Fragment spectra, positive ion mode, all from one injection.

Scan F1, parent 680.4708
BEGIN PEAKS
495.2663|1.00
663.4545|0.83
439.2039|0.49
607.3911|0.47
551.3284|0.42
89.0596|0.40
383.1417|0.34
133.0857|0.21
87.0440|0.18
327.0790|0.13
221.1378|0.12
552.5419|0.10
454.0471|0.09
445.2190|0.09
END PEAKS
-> Small ions: 89.0596 C4H9O2+, 87.0440 C4H7O2+. Often a marker: 89.0596 (polyethylene glycol unit); isomers are possible. It comes off at 0.0 min. CE 35.

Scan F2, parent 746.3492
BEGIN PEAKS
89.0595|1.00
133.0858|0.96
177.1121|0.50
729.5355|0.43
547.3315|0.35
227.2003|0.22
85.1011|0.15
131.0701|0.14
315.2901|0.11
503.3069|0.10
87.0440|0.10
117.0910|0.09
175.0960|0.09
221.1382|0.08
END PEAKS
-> Small ions: 131.0701 C6H11O3+, 117.0910 C6H13O2+, 89.0595 C4H9O2+, 87.0440 C4H7O2+, 85.1011 C6H13+. Often a marker: 89.0595 (polyethylene glycol unit); isomers are possible. It comes off at 0.1 min. CE 35.

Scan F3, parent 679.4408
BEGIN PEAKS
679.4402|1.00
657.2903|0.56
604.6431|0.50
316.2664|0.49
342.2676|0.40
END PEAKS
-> Best ion formula, uncertain: C36H64NaO10+. Another ion of the same compound would help confirm this. Much of the strong signal is not assigned to this ion. It comes off at 0.1 min. CE 35.

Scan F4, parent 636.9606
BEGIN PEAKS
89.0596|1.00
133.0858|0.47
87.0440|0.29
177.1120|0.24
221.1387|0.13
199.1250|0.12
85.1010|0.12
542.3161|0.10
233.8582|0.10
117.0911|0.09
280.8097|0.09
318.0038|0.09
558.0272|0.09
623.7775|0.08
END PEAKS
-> Small ions: 117.0911 C6H13O2+, 89.0596 C4H9O2+, 87.0440 C4H7O2+, 85.1010 C6H13+. Often a marker: 89.0596 (polyethylene glycol unit); isomers are possible. It comes off at 0.3 min. CE 35.

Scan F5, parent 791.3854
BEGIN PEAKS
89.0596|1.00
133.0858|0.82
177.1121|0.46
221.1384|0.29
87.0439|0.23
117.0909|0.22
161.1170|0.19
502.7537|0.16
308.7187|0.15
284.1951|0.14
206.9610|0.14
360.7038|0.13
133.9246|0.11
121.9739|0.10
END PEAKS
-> Small ions: 161.1170 C8H17O3+, 117.0909 C6H13O2+, 89.0596 C4H9O2+, 87.0439 C4H7O2+. Often a marker: 89.0596 (polyethylene glycol unit); isomers are possible. It comes off at 0.4 min. CE 35.

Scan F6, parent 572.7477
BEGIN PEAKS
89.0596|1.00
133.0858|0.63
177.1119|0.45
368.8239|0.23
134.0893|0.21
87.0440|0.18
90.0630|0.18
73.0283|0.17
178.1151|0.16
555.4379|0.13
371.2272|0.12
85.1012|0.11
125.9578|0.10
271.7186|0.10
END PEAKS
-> Small ions: 89.0596 C4H9O2+, 87.0440 C4H7O2+, 85.1012 C6H13+, 73.0283 C3H5O2+. Often a marker: 89.0596 (polyethylene glycol unit); isomers are possible. It comes off at 0.4 min. CE 35.

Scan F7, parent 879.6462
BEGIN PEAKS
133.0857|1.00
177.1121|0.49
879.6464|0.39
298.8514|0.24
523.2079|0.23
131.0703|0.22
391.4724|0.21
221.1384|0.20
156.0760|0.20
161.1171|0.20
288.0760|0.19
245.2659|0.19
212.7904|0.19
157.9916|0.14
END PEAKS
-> Small ions: 161.1171 C8H17O3+, 131.0703 C6H11O3+. It comes off at 0.4 min. CE 35.

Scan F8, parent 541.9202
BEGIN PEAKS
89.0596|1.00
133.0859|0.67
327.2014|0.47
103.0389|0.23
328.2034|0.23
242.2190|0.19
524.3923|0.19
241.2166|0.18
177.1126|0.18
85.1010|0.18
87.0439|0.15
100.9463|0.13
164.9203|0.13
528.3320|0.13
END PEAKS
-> Small ions: 103.0389 C4H7O3+, 89.0596 C4H9O2+, 87.0439 C4H7O2+, 85.1010 C6H13+. Often a marker: 89.0596 (polyethylene glycol unit); isomers are possible. The spectrum may be mixed. It comes off at 0.5 min. CE 35.

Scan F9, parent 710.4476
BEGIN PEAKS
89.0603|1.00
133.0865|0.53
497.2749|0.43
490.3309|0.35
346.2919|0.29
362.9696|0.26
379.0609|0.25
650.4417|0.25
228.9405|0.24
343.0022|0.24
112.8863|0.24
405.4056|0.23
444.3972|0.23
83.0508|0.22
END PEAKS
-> Small ions: 89.0603 C4H9O2+. Often a marker: 89.0603 (polyethylene glycol unit); isomers are possible. It comes off at 0.5 min. CE 35.

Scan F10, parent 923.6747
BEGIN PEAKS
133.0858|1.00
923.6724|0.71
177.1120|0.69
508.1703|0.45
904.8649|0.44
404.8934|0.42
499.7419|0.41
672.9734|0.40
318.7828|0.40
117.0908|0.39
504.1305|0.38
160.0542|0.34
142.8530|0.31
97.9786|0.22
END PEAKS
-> Small ions: 117.0908 C6H13O2+. It comes off at 0.5 min. CE 35.

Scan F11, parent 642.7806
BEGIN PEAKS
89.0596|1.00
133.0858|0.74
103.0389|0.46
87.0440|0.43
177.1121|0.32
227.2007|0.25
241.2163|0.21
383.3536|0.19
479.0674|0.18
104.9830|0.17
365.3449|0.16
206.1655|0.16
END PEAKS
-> Small ions: 103.0389 C4H7O3+, 89.0596 C4H9O2+, 87.0440 C4H7O2+. Often a marker: 89.0596 (polyethylene glycol unit); isomers are possible. It comes off at 0.5 min. CE 35.

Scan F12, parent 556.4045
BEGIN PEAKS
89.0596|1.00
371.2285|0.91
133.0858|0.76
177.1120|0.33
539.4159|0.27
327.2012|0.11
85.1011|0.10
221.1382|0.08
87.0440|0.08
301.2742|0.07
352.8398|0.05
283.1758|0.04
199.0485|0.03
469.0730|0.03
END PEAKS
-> Tentative formulas, best first: C27H58NO10+ (80% of fragment height). Small ions: 89.0596 C4H9O2+, 87.0440 C4H7O2+, 85.1011 C6H13+. Often a marker: 89.0596 (polyethylene glycol unit); isomers are possible. The spectrum may be mixed. It comes off at 0.7 min. CE 35.

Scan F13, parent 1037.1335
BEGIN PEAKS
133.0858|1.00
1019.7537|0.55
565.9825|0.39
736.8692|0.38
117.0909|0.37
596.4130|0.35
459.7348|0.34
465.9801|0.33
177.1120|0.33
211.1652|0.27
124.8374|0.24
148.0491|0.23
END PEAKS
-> Small ions: 117.0909 C6H13O2+. It comes off at 0.8 min. CE 35.

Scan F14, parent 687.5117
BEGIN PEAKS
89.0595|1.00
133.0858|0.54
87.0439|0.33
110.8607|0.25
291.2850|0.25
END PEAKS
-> Small ions: 89.0595 C4H9O2+, 87.0439 C4H7O2+. Often a marker: 89.0595 (polyethylene glycol unit); isomers are possible. It comes off at 0.9 min. CE 35.

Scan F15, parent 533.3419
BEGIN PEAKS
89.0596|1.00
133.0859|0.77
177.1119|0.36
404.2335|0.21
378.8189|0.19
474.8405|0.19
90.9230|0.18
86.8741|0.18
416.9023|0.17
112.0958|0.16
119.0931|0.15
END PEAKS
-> Small ions: 89.0596 C4H9O2+. Often a marker: 89.0596 (polyethylene glycol unit); isomers are possible. It comes off at 0.9 min. CE 35.

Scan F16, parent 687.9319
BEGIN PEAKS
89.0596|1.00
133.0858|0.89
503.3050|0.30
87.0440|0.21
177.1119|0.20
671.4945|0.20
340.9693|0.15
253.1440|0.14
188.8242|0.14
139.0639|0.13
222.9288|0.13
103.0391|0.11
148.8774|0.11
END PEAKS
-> Small ions: 103.0391 C4H7O3+, 89.0596 C4H9O2+, 87.0440 C4H7O2+. Often a marker: 89.0596 (polyethylene glycol unit); isomers are possible. It comes off at 1.0 min. CE 35.

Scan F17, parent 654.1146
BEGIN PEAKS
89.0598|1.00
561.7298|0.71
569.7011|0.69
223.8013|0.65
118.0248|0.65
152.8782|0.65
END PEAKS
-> Reads as inorganic or metal-containing ion. Confidence 0.65. It comes off at 1.1 min. CE 35.

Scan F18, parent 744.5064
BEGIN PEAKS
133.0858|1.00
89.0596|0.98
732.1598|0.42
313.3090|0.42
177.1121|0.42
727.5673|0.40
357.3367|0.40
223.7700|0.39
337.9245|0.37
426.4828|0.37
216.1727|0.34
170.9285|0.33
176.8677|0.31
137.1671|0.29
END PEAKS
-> Small ions: 89.0596 C4H9O2+. Often a marker: 89.0596 (polyethylene glycol unit); isomers are possible. It comes off at 1.1 min. CE 35.

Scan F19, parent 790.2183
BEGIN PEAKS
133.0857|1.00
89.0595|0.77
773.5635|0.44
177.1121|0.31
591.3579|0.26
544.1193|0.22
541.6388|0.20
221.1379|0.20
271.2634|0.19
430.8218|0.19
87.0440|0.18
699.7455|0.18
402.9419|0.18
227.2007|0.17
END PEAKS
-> Small ions: 89.0595 C4H9O2+, 87.0440 C4H7O2+. Often a marker: 89.0595 (polyethylene glycol unit); isomers are possible. It comes off at 1.1 min. CE 35.

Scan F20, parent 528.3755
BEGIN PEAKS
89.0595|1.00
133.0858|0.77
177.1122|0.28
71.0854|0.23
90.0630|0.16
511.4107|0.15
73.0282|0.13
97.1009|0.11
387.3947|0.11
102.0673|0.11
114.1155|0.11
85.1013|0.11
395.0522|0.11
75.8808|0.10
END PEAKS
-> Small ions: 97.1009 C7H13+, 89.0595 C4H9O2+, 85.1013 C6H13+, 73.0282 C3H5O2+, 71.0854 C5H11+. Often a marker: 89.0595 (polyethylene glycol unit); isomers are possible. The spectrum may be mixed. It comes off at 1.1 min. CE 35.

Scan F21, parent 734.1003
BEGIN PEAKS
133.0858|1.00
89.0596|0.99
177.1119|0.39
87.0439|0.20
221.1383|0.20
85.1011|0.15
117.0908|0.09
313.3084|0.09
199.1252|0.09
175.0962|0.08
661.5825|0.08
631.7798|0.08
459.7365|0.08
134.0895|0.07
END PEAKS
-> Small ions: 117.0908 C6H13O2+, 89.0596 C4H9O2+, 87.0439 C4H7O2+, 85.1011 C6H13+. Often a marker: 89.0596 (polyethylene glycol unit); isomers are possible. It comes off at 1.2 min. CE 35.

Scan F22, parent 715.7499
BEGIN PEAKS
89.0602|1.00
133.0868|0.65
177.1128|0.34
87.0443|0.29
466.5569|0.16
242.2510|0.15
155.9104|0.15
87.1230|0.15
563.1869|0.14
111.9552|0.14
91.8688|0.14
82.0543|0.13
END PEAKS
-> Small ions: 89.0602 C4H9O2+, 87.0443 C4H7O2+. Often a marker: 89.0602 (polyethylene glycol unit); isomers are possible. It comes off at 1.3 min. CE 35.

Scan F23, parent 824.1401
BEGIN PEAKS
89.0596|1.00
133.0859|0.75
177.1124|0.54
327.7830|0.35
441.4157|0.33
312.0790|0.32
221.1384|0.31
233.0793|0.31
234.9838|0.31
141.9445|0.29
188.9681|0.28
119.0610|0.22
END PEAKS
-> Small ions: 89.0596 C4H9O2+. Often a marker: 89.0596 (polyethylene glycol unit); isomers are possible. It comes off at 1.3 min. CE 35.

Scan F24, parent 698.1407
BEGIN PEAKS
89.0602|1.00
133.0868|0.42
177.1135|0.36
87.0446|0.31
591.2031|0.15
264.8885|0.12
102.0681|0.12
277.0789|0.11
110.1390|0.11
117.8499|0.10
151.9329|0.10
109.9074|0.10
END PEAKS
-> Small ions: 89.0602 C4H9O2+, 87.0446 C4H7O2+. Often a marker: 89.0602 (polyethylene glycol unit); isomers are possible. It comes off at 1.3 min. CE 35.

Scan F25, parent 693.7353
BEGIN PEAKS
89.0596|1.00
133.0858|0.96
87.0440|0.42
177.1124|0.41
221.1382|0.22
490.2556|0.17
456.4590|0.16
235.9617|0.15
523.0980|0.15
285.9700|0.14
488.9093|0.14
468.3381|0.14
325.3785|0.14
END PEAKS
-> Small ions: 89.0596 C4H9O2+, 87.0440 C4H7O2+. Often a marker: 89.0596 (polyethylene glycol unit); isomers are possible. It comes off at 1.3 min. CE 35.

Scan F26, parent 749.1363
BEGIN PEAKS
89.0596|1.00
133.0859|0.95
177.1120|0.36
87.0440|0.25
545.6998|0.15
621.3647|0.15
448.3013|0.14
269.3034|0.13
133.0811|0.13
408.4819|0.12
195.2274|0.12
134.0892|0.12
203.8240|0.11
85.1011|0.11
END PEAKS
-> Tentative formulas, best first: C36H29O18+ (44% of fragment height). Small ions: 89.0596 C4H9O2+, 87.0440 C4H7O2+, 85.1011 C6H13+. Often a marker: 89.0596 (polyethylene glycol unit); isomers are possible. The spectrum may be mixed. It comes off at 1.3 min. CE 35.

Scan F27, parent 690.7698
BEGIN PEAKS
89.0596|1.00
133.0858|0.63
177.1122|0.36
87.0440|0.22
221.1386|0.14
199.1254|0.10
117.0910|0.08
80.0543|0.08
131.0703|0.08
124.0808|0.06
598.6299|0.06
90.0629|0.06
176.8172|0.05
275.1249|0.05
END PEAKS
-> Small ions: 131.0703 C6H11O3+, 117.0910 C6H13O2+, 89.0596 C4H9O2+, 87.0440 C4H7O2+. Often a marker: 89.0596 (polyethylene glycol unit); isomers are possible. It comes off at 1.3 min. CE 35.

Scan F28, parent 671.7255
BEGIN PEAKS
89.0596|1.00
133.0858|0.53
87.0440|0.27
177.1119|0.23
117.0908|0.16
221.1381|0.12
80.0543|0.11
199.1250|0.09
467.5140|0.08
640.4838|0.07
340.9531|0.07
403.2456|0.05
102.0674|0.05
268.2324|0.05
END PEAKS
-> Small ions: 117.0908 C6H13O2+, 89.0596 C4H9O2+, 87.0440 C4H7O2+. Often a marker: 89.0596 (polyethylene glycol unit); isomers are possible. It comes off at 1.3 min. CE 35.

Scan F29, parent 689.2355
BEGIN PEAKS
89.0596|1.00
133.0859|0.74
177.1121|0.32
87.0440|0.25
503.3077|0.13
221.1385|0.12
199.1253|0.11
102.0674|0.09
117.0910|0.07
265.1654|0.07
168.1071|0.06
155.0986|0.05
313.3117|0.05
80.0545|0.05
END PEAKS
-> Small ions: 117.0910 C6H13O2+, 89.0596 C4H9O2+, 87.0440 C4H7O2+. Often a marker: 89.0596 (polyethylene glycol unit); isomers are possible. The spectrum may be mixed. It comes off at 1.3 min. CE 35.

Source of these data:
Sample origin: Homo sapiens
Acquired on: Obitrap ID-X Tribrid
Decomposition stage: Skeletonised
Time: 834 days post-mortem
Material: tibial bone
Clinical group: deceased body donor
Method: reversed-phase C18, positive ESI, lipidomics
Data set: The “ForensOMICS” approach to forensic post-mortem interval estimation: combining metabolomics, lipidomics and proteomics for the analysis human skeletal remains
